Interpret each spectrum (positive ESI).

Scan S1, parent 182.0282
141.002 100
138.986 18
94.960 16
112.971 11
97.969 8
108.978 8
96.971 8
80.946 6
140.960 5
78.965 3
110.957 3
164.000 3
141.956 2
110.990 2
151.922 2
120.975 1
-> Likely inorganic or metal-containing ion. Observed at 14.0 min.

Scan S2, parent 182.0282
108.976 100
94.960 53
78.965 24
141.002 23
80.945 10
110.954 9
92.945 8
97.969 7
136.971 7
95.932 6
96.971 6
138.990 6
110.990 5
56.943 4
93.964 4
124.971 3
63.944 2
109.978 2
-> Likely inorganic or metal-containing ion. Observed at 14.0 min.

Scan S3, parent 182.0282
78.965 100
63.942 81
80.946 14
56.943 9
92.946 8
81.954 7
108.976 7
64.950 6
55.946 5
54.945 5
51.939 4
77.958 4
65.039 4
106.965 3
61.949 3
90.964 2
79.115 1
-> Likely inorganic or metal-containing ion. Observed at 14.0 min.

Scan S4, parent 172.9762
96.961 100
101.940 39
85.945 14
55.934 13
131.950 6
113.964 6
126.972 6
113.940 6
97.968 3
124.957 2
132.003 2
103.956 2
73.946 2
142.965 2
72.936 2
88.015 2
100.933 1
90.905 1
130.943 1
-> Likely inorganic or metal-containing ion. Observed at 14.0 min.

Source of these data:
Organism: Penicillium atrosanguineum
Acquired on: 6545 Q-TOF LC/MS
Preparation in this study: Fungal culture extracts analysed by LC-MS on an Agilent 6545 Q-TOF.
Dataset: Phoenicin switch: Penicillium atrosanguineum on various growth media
